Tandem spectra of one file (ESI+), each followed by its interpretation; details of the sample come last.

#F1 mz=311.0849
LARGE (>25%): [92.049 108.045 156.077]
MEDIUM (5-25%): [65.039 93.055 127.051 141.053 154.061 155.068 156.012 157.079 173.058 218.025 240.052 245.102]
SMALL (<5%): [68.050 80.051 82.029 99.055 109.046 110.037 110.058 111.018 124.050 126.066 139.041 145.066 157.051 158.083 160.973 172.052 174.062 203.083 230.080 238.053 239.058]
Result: Tentatively Sulfadimethoxine, COc1cc(NS(=O)(=O)c2ccc(N)cc2)nc(OC)n1 (C12H14N4O4S, [M+H]+). This scan alone may not settle the call. Confidence 0.51. Retention time: 3.9 min.
Possible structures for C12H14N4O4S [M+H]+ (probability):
  Sulfadimethoxine, COc1cc(NS(=O)(=O)c2ccc(N)cc2)nc(OC)n1, p=51%
  Sulfadoxine, COc1ncnc(NS(=O)(=O)c2ccc(N)cc2)c1OC, p=5%
  sulphamoprine, COc1cc(OC)nc(NS(=O)(=O)c2ccc(N)cc2)n1, p=4%
  other, p=40%
Fragment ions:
  245.102: C12H13N4O2+ (loss of H2O2S)
  238.053: C11H12NO3S+ (loss of CH3N3O)
  218.025: C11H8NO2S+ (loss of CH7N3O2)
  156.077: C6H10N3O2+
  156.012: C6H6NO2S+
  154.061: C6H8N3O2+
  141.053: C7H9O3+
  127.051: C5H7N2O2+
  108.045: C6H6NO+
  92.049: C6H6N+
  65.039: C5H5+

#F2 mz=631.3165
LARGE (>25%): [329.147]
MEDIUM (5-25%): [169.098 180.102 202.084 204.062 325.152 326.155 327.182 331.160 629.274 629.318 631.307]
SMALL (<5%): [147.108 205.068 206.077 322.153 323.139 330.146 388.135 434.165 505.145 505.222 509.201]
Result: Likely formula C33H44N4O7 ([M+Na]+, ion C33H44N4NaO7+). Likely class: Tetrapyrroles and derivatives. Another ion of the same compound would help confirm this. Confidence 0.80. Retention time: 4.4 min.
Fragment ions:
  631.307: C33H44N4NaO7+ (precursor)
  180.102: C10H14NO2+

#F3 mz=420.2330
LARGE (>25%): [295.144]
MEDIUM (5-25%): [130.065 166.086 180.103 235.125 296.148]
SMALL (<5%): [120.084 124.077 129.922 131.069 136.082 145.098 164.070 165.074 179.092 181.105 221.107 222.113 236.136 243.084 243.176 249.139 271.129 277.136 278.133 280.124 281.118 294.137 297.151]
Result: Best ion formula, uncertain: C25H30N3O3+. Confidence 0.61. Retention time: 5.0 min.
Fragment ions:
  166.086: C9H12NO2+
  164.070: C9H10NO2+
  130.065: C9H8N+

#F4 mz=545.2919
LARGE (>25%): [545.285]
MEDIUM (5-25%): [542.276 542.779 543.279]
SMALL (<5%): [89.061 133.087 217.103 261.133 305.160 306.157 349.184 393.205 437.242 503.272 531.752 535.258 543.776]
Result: Best ion formula, uncertain: C38H38N2Na+. Another ion of the same compound would help confirm this. Retention time: 3.6 min.

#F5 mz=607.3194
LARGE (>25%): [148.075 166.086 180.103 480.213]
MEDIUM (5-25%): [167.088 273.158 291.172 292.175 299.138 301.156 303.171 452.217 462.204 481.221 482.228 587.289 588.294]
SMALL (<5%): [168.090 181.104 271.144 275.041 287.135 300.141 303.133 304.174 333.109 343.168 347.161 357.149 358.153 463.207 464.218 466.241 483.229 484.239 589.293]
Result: Best ion formula, uncertain: C33H43N4O7+. Likely class: Tetrapyrroles and derivatives. Confidence 0.88. Retention time: 4.7 min.
Fragment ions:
  481.221: C28H33O7+
  463.207: C28H31O6+
  304.174: C14H26NO6+
  273.158: C16H21N2O2+
  180.103: C10H14NO2+
  166.086: C9H12NO2+
  148.075: C9H10NO+

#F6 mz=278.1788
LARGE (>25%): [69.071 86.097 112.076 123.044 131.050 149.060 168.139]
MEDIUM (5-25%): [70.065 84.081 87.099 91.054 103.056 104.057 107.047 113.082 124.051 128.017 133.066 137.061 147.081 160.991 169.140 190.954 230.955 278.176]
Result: Likely formula C16H23NO3 ([M+H]+, ion C16H24NO3+). Confidence 0.79. Retention time: 4.3 min.
Fragment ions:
  278.176: C16H24NO3+ (precursor)
  168.139: C10H18NO+
  149.060: C9H9O2+
  147.081: C10H11O+
  137.061: C8H9O2+
  131.050: C9H7O+
  123.044: C7H7O2+
  112.076: C6H10NO+
  107.047: C7H7O+
  91.054: C7H7+
  86.097: C5H12N+
  84.081: C5H10N+
  70.065: C4H8N+
  69.071: C5H9+

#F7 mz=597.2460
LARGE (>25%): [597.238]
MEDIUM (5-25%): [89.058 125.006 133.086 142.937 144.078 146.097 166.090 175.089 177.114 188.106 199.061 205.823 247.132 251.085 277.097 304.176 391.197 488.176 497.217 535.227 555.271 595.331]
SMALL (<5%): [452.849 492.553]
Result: Likely para-Hydroxyatorvastatin, CC(C)c1c(C(=O)Nc2ccc(O)cc2)c(-c2ccccc2)c(-c2ccc(F)cc2)n1CCC(O)CC(O)CC(=O)O (C33H35FN2O6, [M+Na]+). Likely class: Pyrroles. Another ion of the same compound would help confirm this. Confidence 0.76. Retention time: 5.0 min.
Fragment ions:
  597.238: C33H35FN2NaO6+ (precursor)
  125.006: C2H5O6+

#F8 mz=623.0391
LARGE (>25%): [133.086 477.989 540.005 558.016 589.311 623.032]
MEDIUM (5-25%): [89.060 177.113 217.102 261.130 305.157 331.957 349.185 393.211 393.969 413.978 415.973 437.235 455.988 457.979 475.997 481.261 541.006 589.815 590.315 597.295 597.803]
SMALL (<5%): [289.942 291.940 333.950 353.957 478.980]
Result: Reads as inorganic or metal-containing ion. This scan alone may not settle the call. Confidence 0.78. Retention time: 3.8 min.

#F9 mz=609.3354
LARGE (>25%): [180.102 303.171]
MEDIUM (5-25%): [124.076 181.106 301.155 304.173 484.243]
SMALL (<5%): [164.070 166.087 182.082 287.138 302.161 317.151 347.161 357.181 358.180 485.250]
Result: Likely formula C33H44N4O7 ([M+H]+, ion C33H45N4O7+). Likely class: Tetrapyrroles and derivatives. Confidence 0.87. Retention time: 4.5 min.
Possible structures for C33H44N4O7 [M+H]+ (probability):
  CCC1=C(C)C(Cc2[nH]c(Cc3[nH]c(CC4NC(=O)C(C)=C4CCO)c(C)c3CCC(=O)O)c(CCC(=O)O)c2C)NC1=O, p=30%
  CC=C1C(=O)NC(Cc2[nH]c(Cc3[nH]c(=CC4NC(=O)C(C)C4CC)c(=CO)c3CCC(=O)O)c(CCC(=O)O)c2C)C1C, p=4%
  CCC1C(=O)NC(Cc2[nH]c(Cc3[nH]c(C=C4NC(=O)C(C)C4CC)c(C)c3CCC(=O)O)c(CCC(=O)O)c2C)C1=CO, p=4%
  other, p=62%
Fragment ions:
  287.138: C16H19N2O3+
  180.102: C10H14NO2+
  124.076: C7H10NO+

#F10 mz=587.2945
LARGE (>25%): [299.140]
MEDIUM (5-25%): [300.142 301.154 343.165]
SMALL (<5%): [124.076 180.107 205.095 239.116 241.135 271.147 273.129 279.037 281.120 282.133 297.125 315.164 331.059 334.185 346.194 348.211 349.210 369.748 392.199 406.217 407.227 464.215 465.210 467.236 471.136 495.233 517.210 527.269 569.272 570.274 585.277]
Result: Best ion formula, uncertain: C33H39N4O6+. Confidence 0.73. Retention time: 5.2 min.
Possible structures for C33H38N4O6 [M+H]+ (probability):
  C=CC1=C(C)C(=O)NC1=Cc1[nH]c(Cc2[nH]c(CC3=NC(=O)C(CC)=C3C)c(C)c2CCC(=O)O)c(CCC(=O)O)c1C, p=24%
  other, p=76%

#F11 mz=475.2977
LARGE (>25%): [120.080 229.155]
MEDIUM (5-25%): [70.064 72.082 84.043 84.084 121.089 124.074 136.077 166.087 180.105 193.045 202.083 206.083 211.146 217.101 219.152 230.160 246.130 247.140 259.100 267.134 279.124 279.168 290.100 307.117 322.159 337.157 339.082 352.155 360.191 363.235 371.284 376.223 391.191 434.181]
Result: Best ion formula, uncertain: C25H39N4O5+. This scan alone may not settle the call. Confidence 0.68. Retention time: 3.7 min.
Possible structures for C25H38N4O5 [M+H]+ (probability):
  CCC(C)C(NC(=O)C1CCCN1C(=O)C(Cc1ccccc1)NC(=O)C(N)C(C)C)C(=O)O (in silico), p=5%
  CC(C)CC(NC(=O)C1CCCN1C(=O)C(Cc1ccccc1)NC(=O)C(N)C(C)C)C(=O)O (in silico), p=5%
  other, p=90%
Fragment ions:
  391.191: C19H27N4O5+ (loss of C6H12)
  376.223: C20H30N3O4+ (loss of C5H9NO)
  363.235: C19H31N4O3+
  290.100: C15H16NO5+
  279.168: C15H23N2O3+
  279.124: C15H19O5+
  259.100: C9H15N4O5+
  247.140: C9H19N4O4+
  246.130: C11H20NO5+
  217.101: C17H13+
  211.146: C16H19+
  166.087: C9H12NO2+
  120.080: C8H10N+
  84.043: C4H6NO+
  72.082: C4H10N+
  70.064: C4H8N+

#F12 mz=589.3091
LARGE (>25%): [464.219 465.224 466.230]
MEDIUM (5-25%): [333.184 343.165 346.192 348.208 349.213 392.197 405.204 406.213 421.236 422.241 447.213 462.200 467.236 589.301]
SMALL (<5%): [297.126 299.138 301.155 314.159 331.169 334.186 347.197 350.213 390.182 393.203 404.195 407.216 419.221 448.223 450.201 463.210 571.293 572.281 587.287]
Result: Likely formula C33H40N4O6 ([M+H]+, ion C33H41N4O6+). Likely class: Tetrapyrroles and derivatives. This scan alone may not settle the call. Confidence 0.72. Retention time: 4.6 min.
Possible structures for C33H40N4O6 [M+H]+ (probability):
  CCC1=C(C)C(C=c2[nH]c(=Cc3[nH]c(CC4NC(=O)C(C)=C4CC)c(C)c3CCC(=O)O)c(CCC(=O)O)c2C)=NC1=O, p=34%
  other, p=66%
Fragment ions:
  589.301: C33H41N4O6+ (precursor)
  465.224: C28H33O6+
  463.210: C28H31O6+
  447.213: C28H31O5+
  333.184: C23H25O2+

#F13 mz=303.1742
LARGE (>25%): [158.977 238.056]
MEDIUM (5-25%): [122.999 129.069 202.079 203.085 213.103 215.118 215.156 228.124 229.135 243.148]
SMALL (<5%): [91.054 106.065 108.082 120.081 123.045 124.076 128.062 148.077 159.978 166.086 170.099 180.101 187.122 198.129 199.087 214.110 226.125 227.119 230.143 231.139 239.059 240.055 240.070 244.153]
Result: Best ion formula, uncertain: C17H23N2O3+. This scan alone may not settle the call. Much of the strong signal is not assigned to this ion. Retention time: 4.8 min.

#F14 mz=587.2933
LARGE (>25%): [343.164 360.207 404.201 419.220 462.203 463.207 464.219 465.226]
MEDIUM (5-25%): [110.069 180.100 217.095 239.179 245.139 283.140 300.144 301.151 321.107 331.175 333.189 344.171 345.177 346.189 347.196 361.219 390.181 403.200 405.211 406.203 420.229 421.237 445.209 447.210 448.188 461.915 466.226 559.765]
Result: Best ion formula, uncertain: C33H39N4O6+. Likely class: Tetrapyrroles and derivatives. Confidence 0.74. Retention time: 4.7 min.
Possible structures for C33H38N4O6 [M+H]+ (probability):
  C=CC1=C(C)C(=O)NC1=CC1=NC(=Cc2[nH]c(CC3NC(=O)C(CC)=C3C)c(C)c2CCC(=O)O)C(CCC(=O)O)=C1C (in silico), p=10%
  other, p=90%
Fragment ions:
  463.207: C28H31O6+
  447.210: C28H31O5+
  361.219: C19H29N4O3+
  346.189: C22H24N3O+
  333.189: C17H25N4O3+
  300.144: C14H22NO6+
  239.179: C18H23+
  217.095: C12H13N2O2+
  110.069: C5H8N3+

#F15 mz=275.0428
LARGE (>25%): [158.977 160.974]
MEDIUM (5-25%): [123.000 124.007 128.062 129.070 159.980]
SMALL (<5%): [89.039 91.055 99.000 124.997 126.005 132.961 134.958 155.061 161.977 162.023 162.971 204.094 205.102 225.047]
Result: Best ion formula, uncertain: C16H13Cl2+. Confidence 0.65. Retention time: 4.7 min.
Fragment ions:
  158.977: C7H5Cl2+
  129.070: C10H9+
  123.000: C7H4Cl+

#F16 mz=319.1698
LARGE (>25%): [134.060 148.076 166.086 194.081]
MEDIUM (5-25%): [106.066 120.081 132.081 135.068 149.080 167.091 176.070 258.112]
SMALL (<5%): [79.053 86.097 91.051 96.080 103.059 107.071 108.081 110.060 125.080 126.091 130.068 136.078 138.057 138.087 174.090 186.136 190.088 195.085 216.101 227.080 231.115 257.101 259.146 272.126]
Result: Likely formula C17H22N2O4 ([M+H]+, ion C17H23N2O4+). Confidence 0.86. Retention time: 3.8 min.
Fragment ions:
  258.112: C15H16NO3+ (loss of C2H7NO)
  194.081: C10H12NO3+
  176.070: C10H10NO2+
  166.086: C9H12NO2+
  148.076: C9H10NO+
  134.060: C8H8NO+
  132.081: C9H10N+
  120.081: C8H10N+
  108.081: C7H10N+
  106.066: C7H8N+

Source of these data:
Organism or sample type: Homo sapiens
Acquired on: maXis
Preparation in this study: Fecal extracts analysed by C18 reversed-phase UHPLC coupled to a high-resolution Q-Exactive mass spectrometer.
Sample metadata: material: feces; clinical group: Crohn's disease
Data set: IBD Severity Part 2 Human Samples
Repository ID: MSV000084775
